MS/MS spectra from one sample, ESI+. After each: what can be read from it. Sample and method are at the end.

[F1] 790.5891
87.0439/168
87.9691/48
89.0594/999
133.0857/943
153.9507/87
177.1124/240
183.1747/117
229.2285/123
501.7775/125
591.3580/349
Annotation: Likely formula C39H80O14 ([M+NH4]+, ion C39H84NO14+). Likely class: Organooxygen compounds. It comes off at 9.5 min.
Chance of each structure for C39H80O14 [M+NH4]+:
CCCCCCCCCCCCCOCCOCCOCCOCCOCCOCCOCCOCCOCCOCCOCCOCCOCCO: 0.30
CCCCCCCCCCCC(C)OCCOCCOCCOCCOCCOCCOCCOCCOCCOCCOCCOCCOCCO (in silico): 0.04
CC(C)CCCCCCCCCCOCCOCCOCCOCCOCCOCCOCCOCCOCCOCCOCCOCCOCCO: 0.04
other: 0.62
Fragment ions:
591.3580 = C26H55O14+
183.1747 = C12H23O+
177.1124 = C8H17O4+
133.0857 = C6H13O3+
89.0594 = C4H9O2+
87.0439 = C4H7O2+

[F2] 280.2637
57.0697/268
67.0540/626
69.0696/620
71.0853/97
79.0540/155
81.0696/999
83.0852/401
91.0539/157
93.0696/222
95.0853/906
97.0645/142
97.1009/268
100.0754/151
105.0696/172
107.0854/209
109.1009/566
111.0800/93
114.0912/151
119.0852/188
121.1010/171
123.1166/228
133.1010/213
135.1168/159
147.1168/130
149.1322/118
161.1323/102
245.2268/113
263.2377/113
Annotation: The ion is C18H34NO+. Likely class: Fatty Acyls. It comes off at 9.6 min.
Fragment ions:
245.2268 = C18H29+ (H2O + NH3 lost)
149.1322 = C11H17+
147.1168 = C11H15+
135.1168 = C10H15+
133.1010 = C10H13+
123.1166 = C9H15+
121.1010 = C9H13+
119.0852 = C9H11+
114.0912 = C6H12NO+
111.0800 = C7H11O+
109.1009 = C8H13+
107.0854 = C8H11+
105.0696 = C8H9+
100.0754 = C5H10NO+
97.1009 = C7H13+
97.0645 = C6H9O+
95.0853 = C7H11+
93.0696 = C7H9+
91.0539 = C7H7+
83.0852 = C6H11+
81.0696 = C6H9+
79.0540 = C6H7+
71.0853 = C5H11+
69.0696 = C5H9+
67.0540 = C5H7+
57.0697 = C4H9+

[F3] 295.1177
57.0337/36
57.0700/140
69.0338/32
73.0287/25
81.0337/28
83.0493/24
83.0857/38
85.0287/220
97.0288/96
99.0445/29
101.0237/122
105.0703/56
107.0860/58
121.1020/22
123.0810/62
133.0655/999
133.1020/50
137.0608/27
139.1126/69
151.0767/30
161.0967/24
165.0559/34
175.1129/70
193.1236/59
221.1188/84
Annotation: Tentative composition C15H19O6+. May be an in-source fragment. It comes off at 9.2 min.
Fragment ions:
133.0655 = C9H9O+
123.0810 = C8H11O+
107.0860 = C8H11+
105.0703 = C8H9+
101.0237 = C4H5O3+
97.0288 = C5H5O2+
85.0287 = C4H5O2+
57.0700 = C4H9+

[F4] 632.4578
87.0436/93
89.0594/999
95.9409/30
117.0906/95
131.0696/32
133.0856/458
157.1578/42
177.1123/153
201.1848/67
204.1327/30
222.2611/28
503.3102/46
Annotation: [M+NH4]+ of C30H62O12; best candidate, uncertain: CCCCCCCCOCCOCCOCCOCCOCCOCCOCCOCCOCCOCCOCCO. Likely class: Organooxygen compounds. It comes off at 9.4 min.
Chance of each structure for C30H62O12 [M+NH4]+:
CCCCCCCCOCCOCCOCCOCCOCCOCCOCCOCCOCCOCCOCCO: 0.61
other: 0.39
Fragment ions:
201.1848 = C12H25O2+
177.1123 = C8H17O4+
157.1578 = C10H21O+
133.0856 = C6H13O3+
117.0906 = C6H13O2+
89.0594 = C4H9O2+
87.0436 = C4H7O2+

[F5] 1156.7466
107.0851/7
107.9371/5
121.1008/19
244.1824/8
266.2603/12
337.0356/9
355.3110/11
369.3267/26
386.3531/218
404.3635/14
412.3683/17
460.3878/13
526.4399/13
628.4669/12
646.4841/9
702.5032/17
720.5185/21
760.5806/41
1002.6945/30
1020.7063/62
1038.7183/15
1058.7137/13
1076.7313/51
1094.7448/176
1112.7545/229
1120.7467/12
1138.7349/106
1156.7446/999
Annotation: Likely formula C60H105N3O18 ([M+H]+, ion C60H106N3O18+). Likely class: Macrolides and analogues. It comes off at 9.1 min.
Chance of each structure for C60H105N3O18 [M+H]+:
N'-Methylniphimycin, CN=C(NC)NCCCC=CCCCC(C)CC(C)C1OC(=O)C(C)C(O)C=CC(C)C(O)CC(O)C(C)C(O)CCC(C)C(O)CC2(O)OC(CC(OC(=O)CC(=O)O)CC(O)CC(O)C(C)C(O)C=CC=CC1C)CC(O)C2O: 0.30
17-O-methylniphimycin, CN=C(N)NCCCC=CCCCC(C)CC(C)C1OC(=O)C(C)C(O)C=CC(C)C(O)CC(O)C(C)C(O)CCC(C)C(O)CC2(OC)OC(CC(OC(=O)CC(=O)O)CC(O)CC(O)C(C)C(O)C=CC=CC1C)CC(O)C2O: 0.30
other: 0.40
Fragment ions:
1156.7446 = C60H106N3O18+ precursor
1138.7349 = C60H104N3O17+ (H2O lost)
1112.7545 = C59H106N3O16+ (CO2 lost)
1094.7448 = C59H104N3O15+ (CH2O3 lost)
1076.7313 = C59H102N3O14+ (CH4O4 lost)
1038.7183 = C56H100N3O14+
1020.7063 = C56H98N3O13+
760.5806 = C44H78N3O7+
702.5032 = C40H68N3O7+
460.3878 = C28H50N3O2+
412.3683 = C27H46N3+
404.3635 = C25H46N3O+
386.3531 = C25H44N3+
369.3267 = C25H41N2+
355.3110 = C24H39N2+
121.1008 = C9H13+

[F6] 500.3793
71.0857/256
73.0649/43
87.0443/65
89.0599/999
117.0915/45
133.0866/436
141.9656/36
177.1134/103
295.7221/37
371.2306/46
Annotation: [M+NH4]+ of C24H50O9; best candidate, uncertain: CCCCCCCCOCCOCCOCCOCCOCCOCCOCCOCCO. Likely class: Organooxygen compounds. It comes off at 9.4 min.
Chance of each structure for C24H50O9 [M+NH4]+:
CCCCCCCCOCCOCCOCCOCCOCCOCCOCCOCCO: 0.64
other: 0.36
Fragment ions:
177.1134 = C11H15NO+•
133.0866 = C6H13O3+
117.0915 = C6H13O2+
89.0599 = C4H9O2+
87.0443 = C4H7O2+
73.0649 = C4H9O+
71.0857 = C5H11+

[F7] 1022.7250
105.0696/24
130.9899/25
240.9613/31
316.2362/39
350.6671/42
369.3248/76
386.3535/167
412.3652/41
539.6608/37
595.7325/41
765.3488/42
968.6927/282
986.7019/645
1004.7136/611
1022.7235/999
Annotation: Precursor loses H2O to 1004.7136, 2 H2O to 986.7019, 3 H2O to 968.6927. No confident formula. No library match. It comes off at 9.4 min.

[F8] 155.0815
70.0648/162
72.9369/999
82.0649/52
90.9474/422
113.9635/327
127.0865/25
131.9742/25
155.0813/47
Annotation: Tentative composition C7H11N2O2+. Much of the strong signal is not assigned to this ion. It comes off at 9.5 min.

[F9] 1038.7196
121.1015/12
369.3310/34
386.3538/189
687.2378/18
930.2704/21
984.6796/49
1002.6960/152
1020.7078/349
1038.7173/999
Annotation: Precursor loses H2O to 1020.7078, 2 H2O to 1002.6960. No confident formula. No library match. It comes off at 9.2 min.

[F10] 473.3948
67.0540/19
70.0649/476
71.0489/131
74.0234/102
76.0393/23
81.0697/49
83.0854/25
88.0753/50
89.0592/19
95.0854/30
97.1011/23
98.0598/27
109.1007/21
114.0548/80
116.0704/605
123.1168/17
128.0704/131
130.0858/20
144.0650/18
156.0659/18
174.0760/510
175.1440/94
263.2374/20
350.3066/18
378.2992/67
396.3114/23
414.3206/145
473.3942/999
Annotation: Tentative composition C26H53N2O5+. Likely class: Carboxylic acids and derivatives. It comes off at 9.4 min.
Fragment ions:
473.3942 = C26H53N2O5+ precursor
414.3206 = C23H44NO5+ (C3H9N lost)
378.2992 = C23H40NO3+ (C3H13NO2 lost)
175.1440 = C8H19N2O2+
174.0760 = C7H12NO4+
128.0704 = C6H10NO2+
116.0704 = C5H10NO2+
114.0548 = C5H8NO2+
98.0598 = C5H8NO+
95.0854 = C7H11+
88.0753 = C4H10NO+
83.0854 = C6H11+
81.0697 = C6H9+
74.0234 = C2H4NO2+
71.0489 = C4H7O+
70.0649 = C4H8N+

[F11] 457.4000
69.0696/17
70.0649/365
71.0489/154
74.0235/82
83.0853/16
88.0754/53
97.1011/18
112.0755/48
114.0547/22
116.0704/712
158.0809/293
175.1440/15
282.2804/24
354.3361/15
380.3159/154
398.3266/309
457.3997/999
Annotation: Precursor loses C3H9N to 398.3266. Ranked ion formulas (unconfirmed): C26H53N2O4+, score 0.66. The first would be C26H52N2O4 as [M+H]+. Under C26H53N2O4+: fragment formulas: 398.3266 C23H44NO4+, 380.3159 C23H42NO3+, 158.0809 C7H12NO3+, 116.0704 C5H10NO2+, 112.0755 C6H10NO+, 88.0754 C4H10NO+, 74.0235 C2H4NO2+, 71.0489 C4H7O+, 70.0649 C4H8N+. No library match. It comes off at 9.6 min.

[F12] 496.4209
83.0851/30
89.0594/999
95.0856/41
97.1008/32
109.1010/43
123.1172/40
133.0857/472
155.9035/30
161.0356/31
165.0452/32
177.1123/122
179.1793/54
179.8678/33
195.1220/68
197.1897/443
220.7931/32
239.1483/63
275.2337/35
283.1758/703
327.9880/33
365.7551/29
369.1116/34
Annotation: Likely formula C26H54O7 ([M+NH4]+, ion C26H58NO7+). It comes off at 9.5 min.
Chance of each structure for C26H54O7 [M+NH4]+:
3,6,9,12,15,18-Hexaoxadotriacontan-1-ol, CCCCCCCCCCCCCCOCCOCCOCCOCCOCCOCCO: 0.30
CCCCCCCCCCCCC(C)OCCOCCOCCOCCOCCOCCO (in silico): 0.07
other: 0.63
Fragment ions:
239.1483 = C10H23O6+
197.1897 = C13H25O+
195.1220 = C8H19O5+
179.1793 = C13H23+
109.1010 = C8H13+
95.0856 = C7H11+

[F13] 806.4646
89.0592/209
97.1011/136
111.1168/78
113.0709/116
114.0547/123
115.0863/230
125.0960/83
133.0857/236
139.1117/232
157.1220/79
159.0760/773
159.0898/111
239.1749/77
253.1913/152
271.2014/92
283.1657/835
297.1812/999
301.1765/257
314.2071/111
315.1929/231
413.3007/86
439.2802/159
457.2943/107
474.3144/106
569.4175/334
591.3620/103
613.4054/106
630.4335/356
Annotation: Small ions: 159.0760 C6H11N2O3+, 157.1220 C9H17O2+, 139.1117 C9H15O+, 133.0857 C6H13O3+, 125.0960 C8H13O+, 115.0863 C5H11N2O+, 114.0547 C5H8NO2+, 113.0709 C5H9N2O+, 111.1168 C8H15+, 97.1011 C7H13+, 89.0592 C4H9O2+. Possible markers: 133.0857 (polyethylene glycol unit), 89.0592 (polyethylene glycol unit). No confident formula. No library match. It comes off at 9.4 min.

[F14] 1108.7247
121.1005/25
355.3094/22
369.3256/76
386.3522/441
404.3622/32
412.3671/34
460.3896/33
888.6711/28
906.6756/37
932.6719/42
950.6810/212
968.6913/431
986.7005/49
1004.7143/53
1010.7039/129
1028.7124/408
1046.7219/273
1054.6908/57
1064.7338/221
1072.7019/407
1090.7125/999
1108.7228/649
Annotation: Precursor loses H2O to 1090.7125, 2 H2O to 1072.7019, CO2 to 1064.7338. No confident formula. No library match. It comes off at 9.3 min.

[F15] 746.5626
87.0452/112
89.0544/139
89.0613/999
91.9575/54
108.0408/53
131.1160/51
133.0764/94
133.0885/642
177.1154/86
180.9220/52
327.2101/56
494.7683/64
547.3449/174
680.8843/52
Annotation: Tentative composition C37H80NO13+. Much of the strong signal is not assigned to this ion. It comes off at 9.4 min.

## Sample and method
Organism: Amycolatopsis japonicum
Acquired on: Orbitrap ID-X
Preparation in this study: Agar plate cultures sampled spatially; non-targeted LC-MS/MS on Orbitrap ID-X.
Genotype: EDDS gene deletion mutant
Setting: agar plate
Dataset: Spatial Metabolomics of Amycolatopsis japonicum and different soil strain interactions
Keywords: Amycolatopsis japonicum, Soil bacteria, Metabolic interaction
